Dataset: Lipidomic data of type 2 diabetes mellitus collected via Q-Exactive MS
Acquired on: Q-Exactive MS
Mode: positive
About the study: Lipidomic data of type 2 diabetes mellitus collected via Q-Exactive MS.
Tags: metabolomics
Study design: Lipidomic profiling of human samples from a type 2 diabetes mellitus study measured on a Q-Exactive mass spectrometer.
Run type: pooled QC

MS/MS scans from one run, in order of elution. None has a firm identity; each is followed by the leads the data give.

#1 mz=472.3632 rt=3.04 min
472.3629 = 100 (C26H50NO6+ precursor), 119.0856 = 23 (C9H11+), 427.3051 = 18, 315.1797 = 15, 89.0601 = 12, 121.0648 = 8 (C8H9O+),
59.0612 = 7, 133.0859 = 6, 165.0910 = 5 (C10H13O2+), 85.0291 = 5 (C4H5O2+), 195.0364 = 5, 57.0706 = 4 (C4H9+),
120.0893 = 4, 116.9683 = 4, 92.0200 = 4, 93.0704 = 2 (C7H9+), 91.0547 = 1 (C7H7+), 209.1181 = 1 (C12H17O3+),
60.0815 = 1 (C3H10N+), 233.1896 = 1, 147.0806 = 1 (C10H11O+), 92.0254 = 1, 87.0446 = 1 (C4H7O2+), 441.8556 = 1,
184.0742 = 1, 133.1007 = 1 (C10H13+), 83.0497 = 1 (C5H7O+)
ID: Ion formula C26H50NO6+; adduct and structure open. Likely class: Fatty Acyls. A better scan would help confirm this. Estimated probability 0.92.

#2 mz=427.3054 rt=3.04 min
315.1797 = 100, 121.0649 = 72 (C8H9O+), 89.0601 = 71, 57.0707 = 46 (C4H9+), 133.0859 = 36, 165.0909 = 33 (C10H13O2+),
427.3073 = 20 (C24H43O6+ precursor), 233.1903 = 16 (C16H25O+), 277.2154 = 16, 93.0702 = 13 (C7H9+), 209.1171 = 11 (C12H17O3+), 119.0857 = 9 (C9H11+),
177.1118 = 7, 147.0805 = 7 (C10H11O+), 316.1826 = 6, 92.0231 = 5
ID: Ion formula C24H43O6+; adduct and structure open. Likely class: Benzene and substituted derivatives. Estimated probability 0.98.

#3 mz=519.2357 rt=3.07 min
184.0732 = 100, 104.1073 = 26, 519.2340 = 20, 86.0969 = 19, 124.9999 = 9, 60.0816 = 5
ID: By mass alone: 104.1073 C5H14NO+, 86.0969 C5H12N+. Commonly read as 104.1073 (choline), though other structures fit.

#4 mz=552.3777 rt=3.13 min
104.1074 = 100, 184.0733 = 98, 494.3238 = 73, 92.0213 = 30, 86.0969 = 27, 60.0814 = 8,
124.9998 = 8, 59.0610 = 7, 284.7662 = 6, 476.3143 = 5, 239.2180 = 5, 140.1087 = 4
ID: By mass alone: 104.1074 C5H14NO+, 86.0969 C5H12N+, 60.0814 C3H10N+, 59.0610 C2H7N2+. Commonly read as 104.1074 (choline), though other structures fit.

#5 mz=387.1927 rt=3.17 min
331.1299 = 100 (C17H19N2O5+ (C4H8 lost)), 175.0152 = 83, 387.1925 = 49 (C21H27N2O5+ precursor), 85.0289 = 46 (C4H5O2+), 83.0497 = 24 (C5H7O+), 275.0674 = 16 (C13H11N2O5+),
71.0498 = 12 (C4H7O+), 231.0775 = 11 (C12H11N2O3+), 101.0602 = 10 (C5H9O2+), 57.0706 = 9 (C4H9+), 60.0815 = 5 (C3H10N+), 332.1321 = 5,
227.0459 = 5 (C12H7N2O3+), 346.0093 = 4
ID: Tentative composition C21H27N2O5+. Estimated probability 0.75.

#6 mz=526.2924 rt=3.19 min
385.2729 = 100, 62.0608 = 74 (C2H8NO+), 86.0969 = 68 (C5H12N+), 91.0546 = 36 (C7H7+), 508.2821 = 32 (C27H43NO6P+ (H2O lost)), 79.0547 = 30 (C6H7+),
67.0550 = 29 (C5H7+), 93.0702 = 27 (C7H9+), 119.0856 = 21 (C9H11+), 92.0204 = 20, 105.0703 = 20 (C8H9+), 95.0859 = 20 (C7H11+),
81.0704 = 18 (C6H9+), 125.0001 = 17 (C2H6O4P+), 98.9844 = 16 (H4O4P+), 107.0859 = 15 (C8H11+), 181.0263 = 15 (C5H10O5P+), 184.0736 = 14 (C5H15NO4P+),
163.0149 = 14, 117.0700 = 13 (C9H9+), 121.1019 = 12 (C9H13+), 133.1011 = 12 (C10H13+), 354.2788 = 7, 71.0737 = 7,
131.0856 = 7 (C10H11+), 145.1018 = 7 (C11H13+), 159.1164 = 6 (C12H15+), 69.0704 = 6 (C5H9+)
ID: Ion formula C27H45NO7P+; adduct and structure open. Likely class: Glycerophospholipids. Estimated probability 1.00.

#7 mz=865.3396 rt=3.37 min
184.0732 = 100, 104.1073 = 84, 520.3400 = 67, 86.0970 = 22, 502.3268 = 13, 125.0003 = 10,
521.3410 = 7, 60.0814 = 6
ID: By mass alone: 104.1073 C5H14NO+, 86.0970 C5H12N+, 60.0814 C3H10N+. Commonly read as 104.1073 (choline), though other structures fit.

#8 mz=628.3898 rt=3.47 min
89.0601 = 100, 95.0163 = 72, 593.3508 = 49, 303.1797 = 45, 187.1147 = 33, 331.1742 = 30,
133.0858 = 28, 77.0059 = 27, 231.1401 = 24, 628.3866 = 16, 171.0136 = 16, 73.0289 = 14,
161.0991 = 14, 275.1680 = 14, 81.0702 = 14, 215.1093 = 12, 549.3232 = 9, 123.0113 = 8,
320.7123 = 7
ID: By mass alone: 133.0858 C6H13O3+, 89.0601 C4H9O2+, 81.0702 C6H9+, 73.0289 C3H5O2+. Commonly read as 133.0858 (polyethylene glycol unit), 89.0601 (polyethylene glycol unit), though other structures fit.

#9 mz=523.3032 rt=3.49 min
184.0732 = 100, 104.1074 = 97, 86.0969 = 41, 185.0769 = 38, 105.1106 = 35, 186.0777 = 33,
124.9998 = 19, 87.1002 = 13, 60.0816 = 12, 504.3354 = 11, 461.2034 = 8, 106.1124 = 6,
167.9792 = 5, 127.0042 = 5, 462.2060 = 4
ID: By mass alone: 104.1074 C5H14NO+, 86.0969 C5H12N+. Commonly read as 104.1074 (choline), though other structures fit.

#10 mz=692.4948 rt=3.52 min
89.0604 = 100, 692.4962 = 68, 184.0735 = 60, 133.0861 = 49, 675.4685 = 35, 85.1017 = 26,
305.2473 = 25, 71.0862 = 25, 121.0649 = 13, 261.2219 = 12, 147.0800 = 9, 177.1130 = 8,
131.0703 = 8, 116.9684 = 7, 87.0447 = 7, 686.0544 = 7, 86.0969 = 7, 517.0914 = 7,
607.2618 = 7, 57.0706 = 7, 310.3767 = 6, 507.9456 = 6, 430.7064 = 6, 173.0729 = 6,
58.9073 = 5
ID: By mass alone: 133.0861 C6H13O3+, 131.0703 C6H11O3+, 121.0649 C8H9O+, 89.0604 C4H9O2+, 87.0447 C4H7O2+, 86.0969 C5H12N+, 85.1017 C6H13+, 71.0862 C5H11+. Commonly read as 133.0861 (polyethylene glycol unit), 89.0604 (polyethylene glycol unit), though other structures fit.

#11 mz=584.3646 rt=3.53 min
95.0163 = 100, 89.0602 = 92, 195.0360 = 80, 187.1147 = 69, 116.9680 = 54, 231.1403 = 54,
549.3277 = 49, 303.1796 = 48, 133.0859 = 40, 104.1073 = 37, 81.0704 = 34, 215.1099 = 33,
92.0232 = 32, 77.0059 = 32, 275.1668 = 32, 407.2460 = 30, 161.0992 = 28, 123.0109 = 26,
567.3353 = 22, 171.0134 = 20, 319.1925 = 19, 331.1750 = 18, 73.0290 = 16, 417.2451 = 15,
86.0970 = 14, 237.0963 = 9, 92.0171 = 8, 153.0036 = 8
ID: By mass alone: 133.0859 C6H13O3+, 104.1073 C5H14NO+, 89.0602 C4H9O2+, 86.0970 C5H12N+, 81.0704 C6H9+, 73.0290 C3H5O2+. Commonly read as 133.0859 (polyethylene glycol unit), 104.1073 (choline), 89.0602 (polyethylene glycol unit), though other structures fit.

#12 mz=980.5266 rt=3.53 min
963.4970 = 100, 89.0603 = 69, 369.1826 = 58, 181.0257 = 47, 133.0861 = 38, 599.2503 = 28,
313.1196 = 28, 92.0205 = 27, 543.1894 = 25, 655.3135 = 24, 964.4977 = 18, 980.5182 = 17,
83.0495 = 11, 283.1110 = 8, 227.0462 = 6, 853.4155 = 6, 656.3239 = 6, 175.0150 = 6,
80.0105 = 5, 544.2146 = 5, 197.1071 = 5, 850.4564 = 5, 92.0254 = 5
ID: By mass alone: 133.0861 C6H13O3+, 89.0603 C4H9O2+, 83.0495 C5H7O+. Commonly read as 133.0861 (polyethylene glycol unit), 89.0603 (polyethylene glycol unit), though other structures fit.

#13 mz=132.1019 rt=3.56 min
86.0969 = 100 (C5H12N+ (CH2O2 lost)), 114.1027 = 26, 72.0451 = 13 (C3H6NO+ (C3H8O lost)), 71.0611 = 12, 72.0815 = 10 (C4H10N+ (C2H4O2 lost)), 88.0219 = 6,
90.9163 = 6, 69.0704 = 5 (C5H9+ (CH5NO2 lost)), 132.1018 = 4 (C6H14NO2+ precursor)
ID: Tentatively Leucine, CC(C)CC(N)C(=O)O or a related isomer (C6H13NO2, [M+H]+). Likely class: Carboxylic acids and derivatives. Estimated probability 0.51.
Candidates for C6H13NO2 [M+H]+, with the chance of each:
- 26% Leucine, CC(C)CC(N)C(=O)O
- 9% Isoleucine, CCC(C)C(N)C(=O)O
- 65% none of these

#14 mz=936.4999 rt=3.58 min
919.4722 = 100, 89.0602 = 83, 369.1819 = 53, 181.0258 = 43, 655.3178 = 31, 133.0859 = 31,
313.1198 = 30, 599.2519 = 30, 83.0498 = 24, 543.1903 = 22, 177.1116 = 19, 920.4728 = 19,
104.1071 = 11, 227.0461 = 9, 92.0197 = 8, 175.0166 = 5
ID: By mass alone: 133.0859 C6H13O3+, 104.1071 C5H14NO+, 89.0602 C4H9O2+, 83.0498 C5H7O+. Commonly read as 133.0859 (polyethylene glycol unit), 89.0602 (polyethylene glycol unit), though other structures fit.

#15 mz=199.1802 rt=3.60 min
74.0971 = 100 (C4H12N+), 199.1803 = 37 (C11H23N2O+ precursor), 100.0759 = 33 (C5H10NO+ (C6H13N lost)), 69.0705 = 30 (C5H9+), 98.9757 = 26, 111.1171 = 20 (C8H15+ (C3H8N2O lost)),
116.9862 = 15, 83.0861 = 8 (C6H11+), 92.0233 = 5
ID: Likely formula C11H22N2O ([M+H]+, ion C11H23N2O+). Estimated probability 0.81.
Candidates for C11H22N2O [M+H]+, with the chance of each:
- 18% 3-cyclohexyl-1,1-diethylurea, CCN(CC)C(=O)NC1CCCCC1
- 82% none of these

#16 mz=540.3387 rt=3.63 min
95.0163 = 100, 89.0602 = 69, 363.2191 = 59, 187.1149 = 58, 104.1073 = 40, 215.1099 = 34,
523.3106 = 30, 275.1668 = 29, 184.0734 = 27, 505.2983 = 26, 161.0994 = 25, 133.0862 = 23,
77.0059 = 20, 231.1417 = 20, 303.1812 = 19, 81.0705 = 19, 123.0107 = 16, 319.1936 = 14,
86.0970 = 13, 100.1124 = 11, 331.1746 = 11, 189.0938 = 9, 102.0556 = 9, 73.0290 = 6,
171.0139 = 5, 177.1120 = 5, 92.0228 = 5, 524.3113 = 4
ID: By mass alone: 133.0862 C6H13O3+, 104.1073 C5H14NO+, 102.0556 C4H8NO2+, 100.1124 C6H14N+, 89.0602 C4H9O2+, 86.0970 C5H12N+, 81.0705 C6H9+, 73.0290 C3H5O2+. Commonly read as 133.0862 (polyethylene glycol unit), 104.1073 (choline), 89.0602 (polyethylene glycol unit), though other structures fit.

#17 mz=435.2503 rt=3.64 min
435.2500 = 100 (C23H40KO5+ precursor), 229.0027 = 10, 149.0234 = 6 (C8H5O3+), 155.0100 = 6 (C5H8KO3+), 183.0418 = 6 (C7H12KO3+), 165.0310 = 5 (C7H10KO2+),
95.0862 = 5 (C7H11+), 98.9846 = 4 (C2H4KO2+), 81.0706 = 3 (C6H9+), 263.2345 = 3, 391.7171 = 3, 137.1014 = 3,
142.0983 = 3, 348.1283 = 3, 311.3721 = 3, 122.0077 = 2
ID: Likely formula C23H40O5 ([M+K]+, ion C23H40KO5+). Another ion of the same compound would help confirm this. Estimated probability 0.92.

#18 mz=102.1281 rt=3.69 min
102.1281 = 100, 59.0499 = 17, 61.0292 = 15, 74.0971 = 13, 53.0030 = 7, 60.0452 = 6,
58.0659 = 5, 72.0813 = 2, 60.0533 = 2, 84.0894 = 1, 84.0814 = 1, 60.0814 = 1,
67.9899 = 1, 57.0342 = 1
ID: Tentative composition C6H16N+. Possibly formed in the source.

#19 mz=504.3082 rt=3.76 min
363.2890 = 100, 83.0497 = 43 (C5H7O+), 62.0608 = 43 (C2H8NO+), 486.2961 = 33, 86.0970 = 28 (C5H12N+), 447.1930 = 26,
93.0703 = 21 (C7H9+), 81.0703 = 20 (C6H9+), 313.1189 = 19, 67.0550 = 19 (C5H7+), 95.0859 = 19 (C7H11+), 104.1074 = 19 (C5H14NO+),
69.0704 = 14 (C5H9+), 107.0857 = 13 (C8H11+), 184.0733 = 13 (C5H15NO4P+), 448.1921 = 13, 79.0549 = 8 (C6H7+), 332.2953 = 8 (C22H38NO+),
133.0645 = 8 (C9H9O+), 55.0550 = 7 (C4H7+), 92.0233 = 7, 171.1167 = 7 (C13H15+), 125.0002 = 7 (C2H6O4P+), 227.0468 = 7 (C10H12O4P+),
136.0520 = 6, 109.1012 = 6 (C8H13+), 91.0545 = 6 (C7H7+), 175.0161 = 6 (C6H8O4P+)
ID: Ion formula C25H47NO7P+; adduct and structure open. Likely class: Glycerophospholipids. Estimated probability 0.92.
